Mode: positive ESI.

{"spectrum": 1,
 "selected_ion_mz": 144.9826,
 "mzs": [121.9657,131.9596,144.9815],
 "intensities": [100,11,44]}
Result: Likely inorganic or metal-containing ion. RT 11.0 min.

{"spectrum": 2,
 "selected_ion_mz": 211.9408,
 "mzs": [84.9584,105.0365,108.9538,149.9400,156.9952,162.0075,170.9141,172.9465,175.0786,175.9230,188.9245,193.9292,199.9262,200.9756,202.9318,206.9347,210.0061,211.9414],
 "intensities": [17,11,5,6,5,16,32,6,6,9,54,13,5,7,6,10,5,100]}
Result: Likely inorganic or metal-containing ion. RT 11.1 min.

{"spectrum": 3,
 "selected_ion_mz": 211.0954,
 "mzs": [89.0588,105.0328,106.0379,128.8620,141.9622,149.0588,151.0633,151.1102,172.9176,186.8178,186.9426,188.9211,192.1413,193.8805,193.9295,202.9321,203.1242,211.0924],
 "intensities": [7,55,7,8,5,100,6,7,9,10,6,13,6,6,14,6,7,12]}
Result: [M+H]+ of C11H14O4, probably 2-(2-Hydroxyethoxy)ethyl benzoate, O=C(OCCOCCO)c1ccccc1. A better scan would help confirm this. RT 11.4 min.
Possible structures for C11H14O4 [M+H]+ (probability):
2-(2-Hydroxyethoxy)ethyl benzoate, O=C(OCCOCCO)c1ccccc1 (0.71)
none of these (0.29)
Peak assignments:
149.0588 C9H9O2+ (loss of C2H6O2)
105.0328 C7H5O+ benzoyl
89.0588 C4H9O2+

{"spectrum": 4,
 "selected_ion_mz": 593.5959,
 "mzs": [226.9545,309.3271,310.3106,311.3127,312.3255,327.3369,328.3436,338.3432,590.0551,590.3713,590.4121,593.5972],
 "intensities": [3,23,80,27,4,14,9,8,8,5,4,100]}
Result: [M+H]+ of C38H76N2O2; a weak lead is CCCCCCCCCCCCCCCCCC(=O)NCCNC(=O)CCCCCCCCCCCCCCCCC or something close to it. A better scan would help confirm this. RT 10.9 min.
Possible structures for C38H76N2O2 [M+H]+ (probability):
CCCCCCCCCCCCCCCCCC(=O)NCCNC(=O)CCCCCCCCCCCCCCCCC (0.62)
CC(C)CCCCCCCCCCCCCCC(=O)NCCNC(=O)CCCCCCCCCCCCCCC(C)C (0.07)
none of these (0.31)
Peak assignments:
593.5972 C38H77N2O2+ precursor
338.3432 C22H44NO+
327.3369 C20H43N2O+
312.3255 C20H42NO+
310.3106 C20H40NO+
309.3271 C20H41N2+

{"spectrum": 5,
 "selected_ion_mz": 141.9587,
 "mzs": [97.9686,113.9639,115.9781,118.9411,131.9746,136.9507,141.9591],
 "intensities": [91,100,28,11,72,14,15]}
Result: Likely inorganic or metal-containing ion. RT 11.1 min.

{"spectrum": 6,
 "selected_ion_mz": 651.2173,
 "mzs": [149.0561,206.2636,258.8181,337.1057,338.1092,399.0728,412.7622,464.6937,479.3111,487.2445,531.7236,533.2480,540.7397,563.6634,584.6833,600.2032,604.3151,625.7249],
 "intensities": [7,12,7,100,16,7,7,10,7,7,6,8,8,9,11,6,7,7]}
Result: The ion is C36H36NaO10+. A better scan would help confirm this. RT 11.5 min.
Peak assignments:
399.0728 C20H15O9+
149.0561 C7H10NaO2+

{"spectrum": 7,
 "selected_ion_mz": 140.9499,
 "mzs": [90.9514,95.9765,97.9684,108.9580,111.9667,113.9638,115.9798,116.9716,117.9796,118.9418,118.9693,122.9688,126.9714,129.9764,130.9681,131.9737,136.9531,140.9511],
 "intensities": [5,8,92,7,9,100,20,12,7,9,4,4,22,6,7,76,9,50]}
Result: Likely inorganic or metal-containing ion. RT 11.2 min.

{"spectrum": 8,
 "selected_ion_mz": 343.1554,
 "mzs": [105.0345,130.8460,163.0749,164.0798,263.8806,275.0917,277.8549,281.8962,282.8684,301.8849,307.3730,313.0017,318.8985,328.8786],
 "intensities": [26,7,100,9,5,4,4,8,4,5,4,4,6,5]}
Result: Tentatively Di(propylene glycol) dibenzoate, CC(COCC(C)OC(=O)c1ccccc1)OC(=O)c1ccccc1 (C20H22O5, [M+H]+). A better scan would help confirm this. RT 11.4 min.
Possible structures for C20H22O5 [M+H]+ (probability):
Di(propylene glycol) dibenzoate, CC(COCC(C)OC(=O)c1ccccc1)OC(=O)c1ccccc1 (0.56)
2-(2-benzoyloxypropoxy)propyl benzoate, CC(COC(=O)c1ccccc1)OCC(C)OC(=O)c1ccccc1 (0.03)
none of these (0.41)
Peak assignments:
275.0917 C15H15O5+ (loss of C5H8)
163.0749 C10H11O2+

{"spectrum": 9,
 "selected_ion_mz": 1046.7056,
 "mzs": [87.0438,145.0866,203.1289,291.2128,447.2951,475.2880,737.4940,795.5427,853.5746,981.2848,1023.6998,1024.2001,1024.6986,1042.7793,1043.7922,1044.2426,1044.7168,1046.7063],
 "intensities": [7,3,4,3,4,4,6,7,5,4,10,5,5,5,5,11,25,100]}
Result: Fragments with one fitting formula: 145.0866 C7H13O3+, 87.0438 C4H7O2+. RT 10.5 min.

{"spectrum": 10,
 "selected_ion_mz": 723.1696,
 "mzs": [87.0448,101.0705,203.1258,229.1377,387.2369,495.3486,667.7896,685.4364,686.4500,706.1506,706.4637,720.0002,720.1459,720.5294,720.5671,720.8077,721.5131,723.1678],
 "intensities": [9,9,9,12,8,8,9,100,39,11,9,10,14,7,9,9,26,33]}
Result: Fragments with one fitting formula: 101.0705 C4H9N2O+, 87.0448 C4H7O2+. RT 10.6 min.

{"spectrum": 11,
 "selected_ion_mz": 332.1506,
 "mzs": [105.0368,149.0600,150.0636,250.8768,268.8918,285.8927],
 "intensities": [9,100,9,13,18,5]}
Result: [M+NH4]+ of C18H18O5, probably Diethylene glycol dibenzoate, O=C(OCCOCCOC(=O)c1ccccc1)c1ccccc1. A better scan would help confirm this. RT 11.3 min.
Possible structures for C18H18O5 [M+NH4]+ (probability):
Diethylene glycol dibenzoate, O=C(OCCOCCOC(=O)c1ccccc1)c1ccccc1 (0.73)
none of these (0.27)
Peak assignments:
149.0600 C9H9O2+

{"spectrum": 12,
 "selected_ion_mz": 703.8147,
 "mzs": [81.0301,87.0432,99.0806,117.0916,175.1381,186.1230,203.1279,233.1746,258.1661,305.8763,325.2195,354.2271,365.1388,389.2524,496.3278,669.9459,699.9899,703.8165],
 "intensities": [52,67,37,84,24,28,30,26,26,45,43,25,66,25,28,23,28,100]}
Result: Fragments with one fitting formula: 117.0916 C6H13O2+, 99.0806 C6H11O+, 87.0432 C4H7O2+. RT 10.5 min.

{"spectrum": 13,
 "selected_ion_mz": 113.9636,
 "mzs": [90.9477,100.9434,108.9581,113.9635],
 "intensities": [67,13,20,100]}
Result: Reads as iron adduct ion (FeC2H4NO+). RT 11.1 min.

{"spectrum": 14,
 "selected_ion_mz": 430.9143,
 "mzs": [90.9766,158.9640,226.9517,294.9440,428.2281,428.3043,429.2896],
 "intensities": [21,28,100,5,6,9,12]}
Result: Likely inorganic or metal-containing ion. RT 11.0 min.

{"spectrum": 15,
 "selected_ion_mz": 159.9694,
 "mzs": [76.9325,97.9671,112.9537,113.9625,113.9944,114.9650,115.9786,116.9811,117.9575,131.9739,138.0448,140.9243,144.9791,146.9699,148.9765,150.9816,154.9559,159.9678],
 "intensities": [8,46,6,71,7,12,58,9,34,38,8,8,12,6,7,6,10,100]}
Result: Likely inorganic or metal-containing ion. RT 11.1 min.

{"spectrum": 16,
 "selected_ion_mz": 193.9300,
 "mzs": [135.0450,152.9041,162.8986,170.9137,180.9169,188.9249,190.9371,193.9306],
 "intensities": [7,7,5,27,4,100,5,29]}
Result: Likely inorganic or metal-containing ion. RT 11.2 min.

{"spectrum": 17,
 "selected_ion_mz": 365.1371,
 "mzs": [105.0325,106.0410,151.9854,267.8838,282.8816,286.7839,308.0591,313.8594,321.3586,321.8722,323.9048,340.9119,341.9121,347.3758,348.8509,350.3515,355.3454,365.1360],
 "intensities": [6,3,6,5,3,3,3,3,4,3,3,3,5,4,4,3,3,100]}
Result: The ion is C20H22NaO5+. This ion alone may not settle the call. RT 11.4 min.

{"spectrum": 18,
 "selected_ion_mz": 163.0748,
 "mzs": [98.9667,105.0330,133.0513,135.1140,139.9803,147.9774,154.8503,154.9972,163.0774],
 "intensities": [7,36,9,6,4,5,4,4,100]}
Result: Candidate ion formulas, none certain: C10H11O2+ (27% of fragment height). RT 11.3 min.

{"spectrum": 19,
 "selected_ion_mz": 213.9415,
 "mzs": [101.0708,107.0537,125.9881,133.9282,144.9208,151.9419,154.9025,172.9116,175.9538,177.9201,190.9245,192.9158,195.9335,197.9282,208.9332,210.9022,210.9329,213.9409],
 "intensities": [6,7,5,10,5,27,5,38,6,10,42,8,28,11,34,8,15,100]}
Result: Likely inorganic or metal-containing ion. RT 11.1 min.

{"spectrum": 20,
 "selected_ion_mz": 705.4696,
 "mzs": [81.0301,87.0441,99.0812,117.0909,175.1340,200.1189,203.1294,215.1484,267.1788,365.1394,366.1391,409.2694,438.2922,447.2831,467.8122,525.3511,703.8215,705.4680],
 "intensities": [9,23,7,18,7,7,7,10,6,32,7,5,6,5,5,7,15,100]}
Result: Fragments with one fitting formula: 99.0812 C6H11O+, 87.0441 C4H7O2+. RT 10.5 min.

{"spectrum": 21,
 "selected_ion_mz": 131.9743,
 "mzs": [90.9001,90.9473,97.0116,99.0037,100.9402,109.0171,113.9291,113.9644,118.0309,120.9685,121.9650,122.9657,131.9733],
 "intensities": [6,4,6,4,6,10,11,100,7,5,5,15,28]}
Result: Likely inorganic or metal-containing ion. RT 11.2 min.

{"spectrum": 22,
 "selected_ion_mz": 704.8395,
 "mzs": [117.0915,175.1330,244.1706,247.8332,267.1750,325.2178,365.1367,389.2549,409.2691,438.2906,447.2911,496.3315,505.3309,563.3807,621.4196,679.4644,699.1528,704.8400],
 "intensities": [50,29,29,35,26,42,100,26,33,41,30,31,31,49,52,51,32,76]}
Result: Fragments with one fitting formula: 117.0915 C6H13O2+. RT 10.6 min.

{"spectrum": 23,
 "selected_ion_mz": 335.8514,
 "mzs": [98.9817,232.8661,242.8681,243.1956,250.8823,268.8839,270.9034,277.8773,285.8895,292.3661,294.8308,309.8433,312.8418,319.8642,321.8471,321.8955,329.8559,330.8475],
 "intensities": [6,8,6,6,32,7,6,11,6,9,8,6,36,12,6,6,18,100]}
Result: Likely inorganic or metal-containing ion. RT 11.3 min.

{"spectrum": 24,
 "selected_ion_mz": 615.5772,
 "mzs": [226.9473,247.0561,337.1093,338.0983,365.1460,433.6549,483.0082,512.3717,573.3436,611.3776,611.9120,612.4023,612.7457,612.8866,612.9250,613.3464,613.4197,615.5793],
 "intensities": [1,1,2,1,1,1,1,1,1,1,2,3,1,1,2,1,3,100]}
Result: Ion formula probably C38H76N2NaO2+. This ion alone may not settle the call. RT 10.8 min.

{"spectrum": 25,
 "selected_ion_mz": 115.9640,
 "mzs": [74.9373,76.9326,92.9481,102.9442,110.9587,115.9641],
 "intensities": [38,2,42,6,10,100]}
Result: Likely inorganic or metal-containing ion. RT 11.1 min.

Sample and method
Sample origin: Homo sapiens
Mass spectrometer: maXis
Sample metadata: material: feces
Data set: Danone fermentation study
Keywords: fecal, fermentation, fermented foods
